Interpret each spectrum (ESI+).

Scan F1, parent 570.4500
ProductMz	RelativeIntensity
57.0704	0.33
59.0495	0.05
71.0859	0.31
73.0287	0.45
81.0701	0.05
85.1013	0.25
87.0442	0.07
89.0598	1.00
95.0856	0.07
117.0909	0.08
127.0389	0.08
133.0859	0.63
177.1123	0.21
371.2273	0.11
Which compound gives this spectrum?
Low-mass fragments fit 95.0856 C7H11+, 89.0598 C4H9O2+, 87.0442 C4H7O2+, 85.1013 C6H13+, 81.0701 C6H9+, 73.0287 C3H5O2+, 71.0859 C5H11+, 59.0495 C3H7O+, 57.0704 C4H9+. Often a marker: 89.0598 (polyethylene glycol unit); isomers are possible. Retention 5.5 min.

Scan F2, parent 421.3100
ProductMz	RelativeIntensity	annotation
71.0859	0.13	C5H11+
81.0701	0.18	C6H9+
89.0597	0.20
95.0855	0.26	C7H11+
107.0856	0.20	C8H11+
109.1013	0.28	C8H13+
119.0856	0.14	C9H11+
121.1011	0.17
145.1014	0.13	C11H13+
147.1170	0.13	C11H15+
165.0912	1.00	C10H13O2+
201.1639	0.21	C15H21+
203.1792	0.14	C15H23+
205.1225	0.27	C13H17O2+
What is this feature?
Ion formula probably C29H41O2+. Estimated probability 0.76. Retention 5.5 min.
Possible structures (probability): CC(C)=CCCC(C)=CC=CC(C)=CC=CC1(C)CCc2c(C)c(O)c(C)c(C)c2O1 as [M+H]+: 19%; COc1cc(C)c(OC)c(CC=C(C)CC(O)C=C(C)CCC=C(C)C(O)CC=C(C)C)c1 as [M+H-2H2O]+ (in silico): 5%; CC(=CCCC(C)=CCCC1(C)CCc2c(C)c(O)c(C)c(C)c2O1)CCC=C(CO)CO as [M+H-2H2O]+: 3%; other: 73%

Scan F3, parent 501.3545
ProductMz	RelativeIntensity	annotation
81.0701	0.04	C6H9+
95.0856	0.12	C7H11+
107.0856	0.05	C8H11+
109.1012	0.07	C8H13+
121.1012	0.05
135.1168	0.06	C10H15+
149.1326	0.05	C11H17+
161.1328	0.04	C12H17+
163.1483	0.07	C12H19+
203.1794	0.07	C15H23+
215.1796	0.04	C16H23+
423.3624	0.06	C28H48NaO+ loss of CH2O4
441.3725	0.05
501.3558	1.00	C29H50NaO5+ (precursor)
Annotation?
Ion formula probably C29H50NaO5+. Estimated probability 0.50. Retention 5.5 min.

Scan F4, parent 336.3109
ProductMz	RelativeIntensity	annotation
57.0704	0.25	C4H9+
69.0702	0.04	C5H9+
71.0859	0.24	C5H11+
81.0701	0.04
83.0855	0.04
85.1013	0.19	C6H13+
89.0598	1.00
90.0630	0.04
95.0857	0.04	C7H11+
107.0703	0.06	C4H11O3+
133.0859	0.24
151.0966	0.74	C6H15O4+
152.1000	0.05
319.2840	0.12	C18H39O4+ loss of NH3
What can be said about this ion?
[M+NH4]+ of C18H38O4; probably Triethylene Glycol Monododecyl Ether, CCCCCCCCCCCCOCCOCCOCCO or a near isomer. Estimated probability 0.79. Retention 5.5 min.
Possible structures for C18H38O4 [M+NH4]+ (probability): Triethylene Glycol Monododecyl Ether, CCCCCCCCCCCCOCCOCCOCCO: 79%; 2-[2-[2-(10-methylundecoxy)ethoxy]ethoxy]ethanol, CC(C)CCCCCCCCCOCCOCCOCCO: 3%; other: 18%

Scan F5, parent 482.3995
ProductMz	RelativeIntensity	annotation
81.0701	0.36	C6H9+
95.0855	1.00	C7H11+
107.0855	0.43	C8H11+
109.1012	0.74	C8H13+
111.0804	0.41	C7H11O+
121.1011	0.45
135.1167	0.48	C10H15+
149.1325	0.47	C11H17+
161.1325	0.40	C12H17+
163.1482	0.66	C12H19+
175.1481	0.36	C13H19+
203.1794	0.60	C15H23+
423.3621	0.70	C30H47O+ loss of C2H5NO
441.3726	0.47	C30H49O2+ loss of C2H3N
Which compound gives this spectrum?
Ion formula probably C32H52NO2+. Another ion of the same compound would help confirm this. Estimated probability 0.69. Retention 5.5 min.

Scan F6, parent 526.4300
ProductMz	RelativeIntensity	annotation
57.0704	0.35	C4H9+
71.0859	0.32	C5H11+
73.0287	0.29	C3H5O2+
85.1013	0.23	C6H13+
87.0441	0.05	C4H7O2+
88.0394	0.12
89.0598	1.00
95.0855	0.06	C7H11+
106.0498	0.07
133.0859	0.64
155.0103	0.07
177.1122	0.18
327.2009	0.17	C14H31O8+
341.3051	0.17
What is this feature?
Tentatively CCCCCCCCCCCCCOCCOCCOCCOCCOCCOCCOCCO or a related isomer (C27H56O8, [M+NH4]+). Class: Organooxygen compounds. Estimated probability 0.67. Retention 5.5 min.
Possible structures for C27H56O8 [M+NH4]+ (probability): CCCCCCCCCCCCCOCCOCCOCCOCCOCCOCCOCCO: 67%; CC(C)CCCCCCCCCCOCCOCCOCCOCCOCCOCCOCCO: 4%; other: 29%

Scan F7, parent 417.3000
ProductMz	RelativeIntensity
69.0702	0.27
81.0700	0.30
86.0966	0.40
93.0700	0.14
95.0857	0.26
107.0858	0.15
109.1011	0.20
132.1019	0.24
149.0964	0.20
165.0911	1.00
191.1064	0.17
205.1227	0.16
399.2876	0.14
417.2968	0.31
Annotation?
Low-mass fragments fit 109.1011 C8H13+, 107.0858 C8H11+, 95.0857 C7H11+, 93.0700 C7H9+, 86.0966 C5H12N+, 81.0700 C6H9+, 69.0702 C5H9+. Often a marker: 86.0966 (leucine or isoleucine immonium); isomers are possible. Retention 5.6 min.

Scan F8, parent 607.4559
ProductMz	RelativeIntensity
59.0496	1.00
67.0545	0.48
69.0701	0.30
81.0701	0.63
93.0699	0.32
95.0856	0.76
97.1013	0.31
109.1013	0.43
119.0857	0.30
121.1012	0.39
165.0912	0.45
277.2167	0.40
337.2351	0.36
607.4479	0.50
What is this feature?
Tentative formulas, best first: C36H63O7+ (100% of fragment height). If right, neutral C36H62O7, [M+H]+. If C36H63O7+: fragment formulas: 337.2351 C20H33O4+, 277.2167 C18H29O2+, 165.0912 C10H13O2+, 119.0857 C9H11+, 109.1013 C8H13+, 97.1013 C7H13+, 95.0856 C7H11+, 93.0699 C7H9+, 81.0701 C6H9+, 69.0701 C5H9+, 67.0545 C5H7+, 59.0496 C3H7O+. Retention 5.5 min.

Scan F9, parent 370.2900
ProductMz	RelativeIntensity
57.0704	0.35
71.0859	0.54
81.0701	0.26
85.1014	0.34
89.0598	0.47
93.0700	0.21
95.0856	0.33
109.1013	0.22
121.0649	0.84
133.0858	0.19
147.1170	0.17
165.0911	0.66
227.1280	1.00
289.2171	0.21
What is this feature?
Low-mass fragments fit 147.1170 C11H15+, 109.1013 C8H13+, 95.0856 C7H11+, 93.0700 C7H9+, 89.0598 C4H9O2+, 85.1014 C6H13+, 81.0701 C6H9+, 71.0859 C5H11+, 57.0704 C4H9+. Often a marker: 89.0598 (polyethylene glycol unit); isomers are possible. Retention 5.4 min.

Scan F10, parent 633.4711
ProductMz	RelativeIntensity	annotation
319.2239	0.11	C18H32NaO3+
337.2347	1.00	C18H34NaO4+
338.2382	0.19
633.4708	0.24	C36H66NaO7+ (precursor)
Identity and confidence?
C36H66NaO7+; most likely C36H66O7 as [M+Na]+. No structure assigned. Estimated probability 0.71. Retention 5.5 min.
Possible structures for C36H66O7 [M+Na]+ (probability): CCCCCC=CCC(O)C(O)CCCCCCCC(=O)OC(CCCCCCCC(=O)O)C(O)CC=CCCCCC (in silico): 6%; CCCCCC=CCC(O)C(O)CCCCCCCC(=O)OC(CC=CCCCCC)C(O)CCCCCCCC(=O)O (in silico): 3%; CCCCCCC(O)CC=CCCCCCCC(O)C(=O)OC(CCCCCCC=CCC(O)CCCCCC)C(=O)O (in silico): 3%; other: 88%

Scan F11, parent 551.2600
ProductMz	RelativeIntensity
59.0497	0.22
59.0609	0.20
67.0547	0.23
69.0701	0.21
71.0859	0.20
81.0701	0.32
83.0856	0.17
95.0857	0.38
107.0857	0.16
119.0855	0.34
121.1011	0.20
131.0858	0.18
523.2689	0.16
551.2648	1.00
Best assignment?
Low-mass fragments fit 131.0858 C10H11+, 119.0855 C9H11+, 107.0857 C8H11+, 95.0857 C7H11+, 83.0856 C6H11+, 81.0701 C6H9+, 71.0859 C5H11+, 69.0701 C5H9+, 67.0547 C5H7+, 59.0609 C2H7N2+, 59.0497 C3H7O+. Retention 5.5 min.

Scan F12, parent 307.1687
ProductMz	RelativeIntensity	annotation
79.0544	0.30	C6H7+
81.0700	0.47	C6H9+
91.0543	0.85	C7H7+
93.0699	0.38	C7H9+
95.0856	0.48	C7H11+
105.0336	0.35	C7H5O+
105.0699	0.41	C8H9+
107.0856	0.42	C8H11+
109.1013	0.33	C8H13+
117.0699	0.46	C9H9+
119.0857	0.31	C9H11+
129.0699	0.47	C10H9+
219.1745	1.00
275.1997	0.54
What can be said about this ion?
C21H23O2+; most likely C21H22O2 as [M+H]+. No structure assigned. This scan alone may not settle the call. Estimated probability 0.76. Retention 5.4 min.

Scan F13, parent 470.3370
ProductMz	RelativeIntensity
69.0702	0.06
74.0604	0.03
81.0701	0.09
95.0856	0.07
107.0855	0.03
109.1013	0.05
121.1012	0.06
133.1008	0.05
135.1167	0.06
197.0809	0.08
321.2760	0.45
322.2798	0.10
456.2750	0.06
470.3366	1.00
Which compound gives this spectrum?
Low-mass fragments fit 135.1167 C10H15+, 133.1008 C10H13+, 109.1013 C8H13+, 107.0855 C8H11+, 95.0856 C7H11+, 81.0701 C6H9+, 74.0604 C3H8NO+, 69.0702 C5H9+. Tentative formulas, best first: C28H44N3O3+ (88% of fragment height). Retention 5.6 min.

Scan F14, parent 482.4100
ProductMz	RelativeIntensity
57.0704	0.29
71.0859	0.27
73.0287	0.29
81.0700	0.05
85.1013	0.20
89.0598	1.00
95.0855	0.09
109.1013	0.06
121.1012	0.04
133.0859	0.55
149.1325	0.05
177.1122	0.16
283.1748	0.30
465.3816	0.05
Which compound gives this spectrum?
Low-mass fragments fit 109.1013 C8H13+, 95.0855 C7H11+, 89.0598 C4H9O2+, 85.1013 C6H13+, 73.0287 C3H5O2+, 71.0859 C5H11+, 57.0704 C4H9+. Often a marker: 89.0598 (polyethylene glycol unit); isomers are possible. Retention 5.5 min.

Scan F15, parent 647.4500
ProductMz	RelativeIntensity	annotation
59.0497	0.13	C3H7O+
81.0702	0.11	C6H9+
95.0858	0.13	C7H11+
109.1014	0.08	C8H13+
121.1012	0.10
133.1011	0.04	C10H13+
140.0682	0.05
148.0042	0.09
277.2175	0.04	C18H29O2+
335.2204	0.11
351.2163	0.09
353.2298	0.12
629.4423	0.11	C36H62NaO7+ loss of H2O
647.4499	1.00	C36H64NaO8+ (precursor)
Which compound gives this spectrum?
Ion formula probably C36H64NaO8+. This scan alone may not settle the call. Estimated probability 0.89. Retention 5.5 min.

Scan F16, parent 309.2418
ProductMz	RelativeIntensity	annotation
67.0546	0.31	C5H7+
69.0703	0.28	C5H9+
79.0545	0.24	C6H7+
81.0701	0.35	C6H9+
93.0700	0.39	C7H9+
95.0492	0.27	C6H7O+
95.0856	0.21	C7H11+
107.0856	0.31	C8H11+
125.0961	0.21	C8H13O+
133.1012	0.19	C10H13+
151.1118	0.49	C10H15O+
161.1326	0.24	C12H17+
277.2158	1.00	C18H29O2+ loss of CH4O
278.2194	0.23
Annotation?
Probably FA 18:3;O methyl ester, C19H32O3, as [M+H]+. Estimated probability 0.75. Retention 5.6 min.

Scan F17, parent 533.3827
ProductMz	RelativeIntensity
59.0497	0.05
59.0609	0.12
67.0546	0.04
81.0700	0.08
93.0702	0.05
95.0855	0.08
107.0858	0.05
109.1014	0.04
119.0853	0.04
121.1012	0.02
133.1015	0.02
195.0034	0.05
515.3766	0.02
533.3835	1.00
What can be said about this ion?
Low-mass fragments fit 133.1015 C10H13+, 119.0853 C9H11+, 109.1014 C8H13+, 107.0858 C8H11+, 95.0855 C7H11+, 93.0702 C7H9+, 81.0700 C6H9+, 67.0546 C5H7+, 59.0609 C2H7N2+, 59.0497 C3H7O+. Retention 5.5 min.

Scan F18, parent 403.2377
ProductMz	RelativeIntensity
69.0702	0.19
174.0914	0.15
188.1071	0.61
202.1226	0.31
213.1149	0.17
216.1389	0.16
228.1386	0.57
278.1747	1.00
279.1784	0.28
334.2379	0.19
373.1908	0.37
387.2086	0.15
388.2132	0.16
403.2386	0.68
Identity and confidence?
Low-mass fragments fit 69.0702 C5H9+. Retention 5.6 min.

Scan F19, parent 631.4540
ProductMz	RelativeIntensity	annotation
59.0496	0.07	C3H7O+
81.0701	0.07	C6H9+
95.0855	0.06	C7H11+
98.9843	0.16
109.0284	0.12	C6H5O2+
109.1012	0.05	C8H13+
155.0104	0.07
207.0056	0.12
279.2305	0.06
317.0639	0.05
353.2301	0.31
354.2330	0.07
613.4435	0.07	C36H62NaO6+ loss of H2O
631.4548	1.00	C36H64NaO7+ (precursor)
Annotation?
C36H64NaO7+; most likely C36H64O7 as [M+Na]+. No structure assigned. This scan alone may not settle the call. Estimated probability 0.88. Retention 5.5 min.

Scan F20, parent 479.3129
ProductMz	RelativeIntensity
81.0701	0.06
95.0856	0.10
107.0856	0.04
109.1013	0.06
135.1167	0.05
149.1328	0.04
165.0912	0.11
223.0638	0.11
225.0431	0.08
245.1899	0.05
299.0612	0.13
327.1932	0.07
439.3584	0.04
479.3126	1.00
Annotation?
Likely siloxane background ion. Estimated probability 0.95. Retention 5.5 min.

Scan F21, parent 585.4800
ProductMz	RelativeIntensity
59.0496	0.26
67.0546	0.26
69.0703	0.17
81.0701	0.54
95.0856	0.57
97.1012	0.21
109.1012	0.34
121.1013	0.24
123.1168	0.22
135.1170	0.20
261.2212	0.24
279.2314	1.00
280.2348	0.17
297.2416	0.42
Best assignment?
Low-mass fragments fit 135.1170 C10H15+, 123.1168 C9H15+, 109.1012 C8H13+, 97.1012 C7H13+, 95.0856 C7H11+, 81.0701 C6H9+, 69.0703 C5H9+, 67.0546 C5H7+, 59.0496 C3H7O+. Retention 5.4 min.

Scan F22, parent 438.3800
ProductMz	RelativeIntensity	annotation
57.0704	0.18	C4H9+
69.0703	0.04	C5H9+
71.0859	0.16	C5H11+
81.0700	0.05	C6H9+
85.1013	0.11	C6H13+
89.0598	1.00
95.0856	0.07	C7H11+
109.1012	0.06	C8H13+
133.0860	0.62
151.0966	0.06	C6H15O4+
177.1123	0.10
239.1489	0.53	C10H23O6+
240.1528	0.06
421.3526	0.09	C23H49O6+ loss of NH3
Annotation?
C23H52NO6+; most likely C23H48O6 as [M+NH4]+. No structure assigned. Estimated probability 0.87. Retention 5.6 min.
Possible structures for C23H48O6 [M+NH4]+ (probability): 2-[2-[2-[2-(2-tridecoxyethoxy)ethoxy]ethoxy]ethoxy]ethanol, CCCCCCCCCCCCCOCCOCCOCCOCCOCCO: 13%; CCCCCCCCCCCC(C)OCCOCCOCCOCCOCCO (in silico): 8%; CCCCCCCC(CCCCC)OCCOCCOCCOCCOCCO: 3%; other: 76%

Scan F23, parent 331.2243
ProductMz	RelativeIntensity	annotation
58.0656	0.25
91.0543	0.78	C7H7+
124.0869	0.03
165.1134	0.03
207.1238	0.04
240.2685	0.46
331.2242	1.00	C19H32NaO3+ (precursor)
Which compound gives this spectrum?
A weak lead: FA 18:3;O methyl ester, C19H32O3, [M+Na]+. Another ion of the same compound would help confirm this. Estimated probability 0.60. Retention 5.6 min.

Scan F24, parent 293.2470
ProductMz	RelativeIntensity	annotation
57.0704	0.18	C4H9+
67.0546	0.33	C5H7+
69.0702	0.29	C5H9+
71.0859	0.14	C5H11+
81.0701	0.68	C6H9+
83.0857	0.24	C6H11+
93.0700	0.16	C7H9+
95.0856	1.00	C7H11+
97.1013	0.15	C7H13+
107.0856	0.19	C8H11+
109.1012	0.45	C8H13+
121.1012	0.22
123.1168	0.23	C9H15+
149.1326	0.26	C11H17+
What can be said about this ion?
A weak lead: FA 18:3 methyl ester, C19H32O2, [M+H]+. Estimated probability 0.57. Retention 5.5 min.

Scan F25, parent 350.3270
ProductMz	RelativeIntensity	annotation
57.0704	0.35	C4H9+
71.0859	0.37	C5H11+
73.0287	0.32	C3H5O2+
85.1013	0.24	C6H13+
89.0598	0.91
90.0630	0.04
95.0857	0.02
99.1170	0.03
107.0705	0.06	C4H11O3+
133.0860	0.18
151.0966	1.00	C6H15O4+
152.1001	0.08
179.0914	0.03
333.3014	0.05	C19H41O4+ loss of NH3
What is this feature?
Tentatively 2-[2-(2-tridecoxyethoxy)ethoxy]ethanol, CCCCCCCCCCCCCOCCOCCOCCO or a related isomer (C19H40O4, [M+NH4]+). Estimated probability 0.58. Retention 5.6 min.
Possible structures for C19H40O4 [M+NH4]+ (probability): 2-[2-(2-tridecoxyethoxy)ethoxy]ethanol, CCCCCCCCCCCCCOCCOCCOCCO: 58%; 2-[2-[2-(11-methyldodecoxy)ethoxy]ethoxy]ethanol, CC(C)CCCCCCCCCCOCCOCCOCCO: 7%; other: 35%

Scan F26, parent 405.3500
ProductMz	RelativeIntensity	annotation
81.0700	0.27	C6H9+
95.0856	0.63	C7H11+
107.0858	0.26	C8H11+
109.1012	0.56	C8H13+
119.0856	0.23	C9H11+
121.1011	0.27
123.1165	0.22	C9H15+
133.1009	0.29	C10H13+
135.1172	0.23	C10H15+
151.0754	0.65
159.1172	0.26	C12H15+
201.1634	0.34	C15H21+
203.1802	0.23	C15H23+
405.3516	1.00	C30H45+ (precursor)
Annotation?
Composition C30H45+; not identified further. This scan alone may not settle the call. Estimated probability 0.94. Retention 5.5 min.

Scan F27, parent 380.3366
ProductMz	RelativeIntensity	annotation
57.0704	0.25	C4H9+
71.0858	0.28	C5H11+
85.1013	0.16	C6H13+
89.0598	1.00
95.0856	0.07	C7H11+
107.0704	0.08	C4H11O3+
123.0440	0.07
129.0477	0.11
133.0859	0.43
145.0429	0.10
177.1119	0.10
195.1227	0.46	C8H19O5+
363.3127	0.29	C20H43O5+ loss of NH3
364.3151	0.07
Which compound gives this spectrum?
[M+NH4]+ of C20H42O5; probably 3,6,9,12-Tetraoxatetracosan-1-ol, CCCCCCCCCCCCOCCOCCOCCOCCO or a near isomer. This scan alone may not settle the call. Estimated probability 0.76. Retention 5.5 min.
Possible structures for C20H42O5 [M+NH4]+ (probability): 3,6,9,12-Tetraoxatetracosan-1-ol, CCCCCCCCCCCCOCCOCCOCCOCCO: 76%; 2-[2-[2-[2-(3-methylundecoxy)ethoxy]ethoxy]ethoxy]ethanol, CCCCCCCCC(C)CCOCCOCCOCCOCCO: 5%; other: 19%

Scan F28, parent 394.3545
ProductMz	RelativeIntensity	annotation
57.0704	0.41	C4H9+
71.0859	0.39	C5H11+
73.0287	0.24	C3H5O2+
85.1013	0.24	C6H13+
89.0598	1.00
90.0631	0.04
95.0857	0.04	C7H11+
107.0703	0.10	C4H11O3+
133.0859	0.50
151.0964	0.07	C6H15O4+
177.1122	0.11
195.1227	0.85	C8H19O5+
196.1262	0.07
377.3267	0.13	C21H45O5+ loss of NH3
What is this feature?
C21H48NO5+; most likely C21H44O5 as [M+NH4]+. No structure assigned. Estimated probability 0.86. Retention 5.5 min.
Possible structures for C21H44O5 [M+NH4]+ (probability): 2-[2-[2-(2-tridecoxyethoxy)ethoxy]ethoxy]ethanol, CCCCCCCCCCCCCOCCOCCOCCOCCO: 30%; other: 70%

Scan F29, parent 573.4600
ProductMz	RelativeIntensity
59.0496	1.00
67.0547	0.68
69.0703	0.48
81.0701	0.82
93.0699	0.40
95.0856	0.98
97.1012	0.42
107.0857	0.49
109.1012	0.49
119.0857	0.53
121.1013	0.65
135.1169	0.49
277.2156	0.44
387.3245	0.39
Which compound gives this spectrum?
Low-mass fragments fit 135.1169 C10H15+, 119.0857 C9H11+, 109.1012 C8H13+, 107.0857 C8H11+, 97.1012 C7H13+, 95.0856 C7H11+, 93.0699 C7H9+, 81.0701 C6H9+, 69.0703 C5H9+, 67.0547 C5H7+, 59.0496 C3H7O+. Tentative formulas, best first: C35H61N2O4+ (96% of fragment height). Retention 5.6 min.

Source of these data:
Source: Mus musculus
Instrument: Q Exactive
Preparation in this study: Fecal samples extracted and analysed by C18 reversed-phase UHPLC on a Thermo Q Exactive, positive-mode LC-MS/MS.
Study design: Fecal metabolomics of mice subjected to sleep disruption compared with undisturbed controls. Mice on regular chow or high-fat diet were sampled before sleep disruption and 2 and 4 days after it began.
This injection: medium: regular chow diet; treatment: control (no sleep disruption); time: day 4 of sleep disruption; latitude and longitude as deposited: 42.06 N, 87.67 W; material: feces; strain: C57BL/6N; method: C18 RP UHPLC, Q Exactive, positive mode
Data set: ONR MouseStudy
Tags: Sleep Disruption
